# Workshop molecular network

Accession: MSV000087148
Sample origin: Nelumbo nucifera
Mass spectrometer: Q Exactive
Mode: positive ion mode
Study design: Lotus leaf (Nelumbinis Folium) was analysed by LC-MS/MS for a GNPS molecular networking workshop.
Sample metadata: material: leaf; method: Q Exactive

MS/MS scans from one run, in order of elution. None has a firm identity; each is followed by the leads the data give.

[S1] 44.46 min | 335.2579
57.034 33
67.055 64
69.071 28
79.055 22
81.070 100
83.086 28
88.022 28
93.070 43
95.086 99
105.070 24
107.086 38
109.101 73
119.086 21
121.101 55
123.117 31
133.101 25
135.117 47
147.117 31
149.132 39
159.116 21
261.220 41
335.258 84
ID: Tentatively the lipid MG 18:3 (C21H36O4, [M+H-H2O]+). Confidence 0.67.
Peak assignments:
m/z 57.034 C3H5O+
m/z 67.055 C5H7+
m/z 69.071 C5H9+
m/z 79.055 C6H7+
m/z 81.070 C6H9+
m/z 83.086 C6H11+
m/z 93.070 C7H9+
m/z 95.086 C7H11+
m/z 105.070 C8H9+
m/z 107.086 C8H11+
m/z 109.101 C8H13+
m/z 119.086 C9H11+
m/z 121.101 C9H13+
m/z 123.117 C9H15+
m/z 133.101 C10H13+
m/z 135.117 C10H15+
m/z 147.117 C11H15+
m/z 149.132 C11H17+
m/z 159.116 C12H15+
m/z 335.258 C21H35O3+ (precursor)

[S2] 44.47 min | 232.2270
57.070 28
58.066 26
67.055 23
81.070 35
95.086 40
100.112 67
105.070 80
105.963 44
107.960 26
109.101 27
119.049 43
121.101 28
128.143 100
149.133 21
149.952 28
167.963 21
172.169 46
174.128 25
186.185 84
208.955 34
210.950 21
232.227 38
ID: Best ion formula, uncertain: C13H30NO2+. Confidence 0.79.
Peak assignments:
m/z 57.070 C4H9+
m/z 58.066 C3H8N+
m/z 67.055 C5H7+
m/z 81.070 C6H9+
m/z 95.086 C7H11+
m/z 100.112 C6H14N+
m/z 109.101 C8H13+
m/z 121.101 C9H13+
m/z 128.143 C8H18N+
m/z 172.169 C10H22NO+ loss of C3H8O
m/z 186.185 C11H24NO+ loss of C2H6O
m/z 232.227 C13H30NO2+ (precursor)

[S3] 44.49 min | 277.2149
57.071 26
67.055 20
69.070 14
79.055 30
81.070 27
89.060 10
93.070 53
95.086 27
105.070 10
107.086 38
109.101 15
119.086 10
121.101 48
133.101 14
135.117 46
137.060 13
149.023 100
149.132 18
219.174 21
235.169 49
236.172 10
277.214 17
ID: The ion is C18H29O2+. Class: Fatty Acyls. Confidence 1.00.
Peak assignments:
m/z 57.071 C4H9+
m/z 67.055 C5H7+
m/z 69.070 C5H9+
m/z 79.055 C6H7+
m/z 81.070 C6H9+
m/z 93.070 C7H9+
m/z 95.086 C7H11+
m/z 105.070 C8H9+
m/z 107.086 C8H11+
m/z 109.101 C8H13+
m/z 119.086 C9H11+
m/z 121.101 C9H13+
m/z 133.101 C10H13+
m/z 135.117 C10H15+
m/z 137.060 C8H9O2+
m/z 149.132 C11H17+
m/z 219.174 C15H23O+ loss of C3H6O
m/z 235.169 C15H23O2+ loss of C3H6
m/z 277.214 C18H29O2+ (precursor)

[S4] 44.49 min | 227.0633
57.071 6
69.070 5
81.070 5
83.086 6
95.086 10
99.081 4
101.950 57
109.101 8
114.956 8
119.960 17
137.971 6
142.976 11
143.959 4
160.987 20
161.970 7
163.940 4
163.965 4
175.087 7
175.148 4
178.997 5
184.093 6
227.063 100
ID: No annotation.

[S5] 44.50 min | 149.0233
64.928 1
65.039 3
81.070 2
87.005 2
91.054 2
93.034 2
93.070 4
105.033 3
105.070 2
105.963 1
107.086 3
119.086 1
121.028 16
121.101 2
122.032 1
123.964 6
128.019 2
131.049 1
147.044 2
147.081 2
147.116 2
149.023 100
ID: The ion is C8H5O3+.

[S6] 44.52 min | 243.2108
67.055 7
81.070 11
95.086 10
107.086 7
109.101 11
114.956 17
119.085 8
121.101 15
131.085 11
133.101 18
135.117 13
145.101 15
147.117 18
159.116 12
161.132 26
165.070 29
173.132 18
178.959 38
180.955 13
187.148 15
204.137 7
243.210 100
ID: Best ion formula, uncertain: C18H27+. Confidence 0.60.
Peak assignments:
m/z 67.055 C5H7+
m/z 81.070 C6H9+
m/z 95.086 C7H11+
m/z 107.086 C8H11+
m/z 109.101 C8H13+
m/z 119.085 C9H11+
m/z 121.101 C9H13+
m/z 131.085 C10H11+
m/z 133.101 C10H13+
m/z 135.117 C10H15+
m/z 145.101 C11H13+ loss of C7H14
m/z 147.117 C11H15+ loss of C7H12
m/z 159.116 C12H15+ loss of C6H12
m/z 161.132 C12H17+ loss of C6H10
m/z 173.132 C13H17+ loss of C5H10
m/z 187.148 C14H19+ loss of C4H8
m/z 243.210 C18H27+ (precursor)
Possible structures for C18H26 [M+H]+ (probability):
CC12CC=C3C4CC=CCC4CCC3C1CCC2 14%
C=C1C=C2CCC3CCCC2(C3C)C2C1C2(C)C 5%
not listed 81%

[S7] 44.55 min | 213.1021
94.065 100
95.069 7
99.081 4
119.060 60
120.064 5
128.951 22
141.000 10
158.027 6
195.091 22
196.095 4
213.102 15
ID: Likely 1,3-Diphenylurea, O=C(Nc1ccccc1)Nc1ccccc1 (C13H12N2O, [M+H]+). Class: Benzene and substituted derivatives. Confidence 0.73.
Peak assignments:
m/z 94.065 C6H8N+ (piece *Nc1ccccc1)
m/z 119.060 C7H7N2+ loss of C6H6O
m/z 195.091 C13H11N2+ loss of H2O
m/z 213.102 C13H13N2O+ (precursor)
Possible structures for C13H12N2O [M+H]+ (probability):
1,3-Diphenylurea, O=C(Nc1ccccc1)Nc1ccccc1 73%
not listed 27%

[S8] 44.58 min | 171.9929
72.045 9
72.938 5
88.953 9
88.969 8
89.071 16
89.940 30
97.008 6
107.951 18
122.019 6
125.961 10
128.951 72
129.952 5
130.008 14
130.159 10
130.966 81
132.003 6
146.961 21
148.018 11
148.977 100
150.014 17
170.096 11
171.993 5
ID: Reads as inorganic or metal-containing ion. Confidence 0.65.

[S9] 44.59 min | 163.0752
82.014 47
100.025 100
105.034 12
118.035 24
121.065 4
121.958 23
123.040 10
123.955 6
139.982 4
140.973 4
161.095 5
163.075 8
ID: Best ion formula, uncertain: C10H11O2+. The call may need more than this one scan. Some main peaks are unassigned, so the spectrum may be mixed.

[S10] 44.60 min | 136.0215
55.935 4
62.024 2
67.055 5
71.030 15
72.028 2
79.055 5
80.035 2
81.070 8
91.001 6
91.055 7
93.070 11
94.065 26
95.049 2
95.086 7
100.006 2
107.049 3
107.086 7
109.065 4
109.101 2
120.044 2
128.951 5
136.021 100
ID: Best ion formula, uncertain: C7H6NS+. The call may need more than this one scan.

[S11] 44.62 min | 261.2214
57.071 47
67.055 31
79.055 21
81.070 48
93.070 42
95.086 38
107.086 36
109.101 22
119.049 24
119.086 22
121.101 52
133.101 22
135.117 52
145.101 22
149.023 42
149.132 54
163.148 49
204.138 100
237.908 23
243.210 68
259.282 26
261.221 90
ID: The ion is C18H29O+. Confidence 1.00.
Peak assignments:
m/z 57.071 C4H9+
m/z 67.055 C5H7+
m/z 79.055 C6H7+
m/z 81.070 C6H9+
m/z 93.070 C7H9+
m/z 95.086 C7H11+
m/z 107.086 C8H11+
m/z 109.101 C8H13+
m/z 119.049 C8H7O+
m/z 119.086 C9H11+
m/z 121.101 C9H13+
m/z 133.101 C10H13+
m/z 135.117 C10H15+
m/z 145.101 C11H13+
m/z 149.132 C11H17+
m/z 163.148 C12H19+ loss of C6H10O
m/z 243.210 C18H27+ loss of H2O
m/z 261.221 C18H29O+ (precursor)

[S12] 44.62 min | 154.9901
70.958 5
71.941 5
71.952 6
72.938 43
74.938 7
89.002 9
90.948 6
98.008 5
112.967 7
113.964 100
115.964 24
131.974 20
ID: Reads as inorganic or metal-containing ion. Confidence 0.80.

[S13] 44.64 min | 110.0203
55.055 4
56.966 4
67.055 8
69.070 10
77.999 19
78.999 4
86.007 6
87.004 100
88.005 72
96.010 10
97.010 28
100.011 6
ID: Reads as magnesium adduct ion (MgC2H4N3O+). Confidence 0.91.

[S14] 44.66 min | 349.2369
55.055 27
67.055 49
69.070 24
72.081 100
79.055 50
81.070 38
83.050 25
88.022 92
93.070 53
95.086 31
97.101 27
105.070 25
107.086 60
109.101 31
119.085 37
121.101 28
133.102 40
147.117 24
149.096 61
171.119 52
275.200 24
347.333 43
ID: The ion is C21H33O4+. Confidence 0.99.
Peak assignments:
m/z 55.055 C4H7+
m/z 67.055 C5H7+
m/z 69.070 C5H9+
m/z 79.055 C6H7+
m/z 81.070 C6H9+
m/z 83.050 C5H7O+
m/z 93.070 C7H9+
m/z 95.086 C7H11+
m/z 97.101 C7H13+
m/z 105.070 C8H9+
m/z 107.086 C8H11+
m/z 109.101 C8H13+
m/z 119.085 C9H11+
m/z 121.101 C9H13+
m/z 133.102 C10H13+
m/z 147.117 C11H15+
m/z 149.096 C10H13O+
m/z 275.200 C18H27O2+ loss of C3H6O2

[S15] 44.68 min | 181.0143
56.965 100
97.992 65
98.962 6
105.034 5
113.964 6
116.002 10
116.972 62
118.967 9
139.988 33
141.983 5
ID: Reads as inorganic or metal-containing ion. Confidence 0.80.
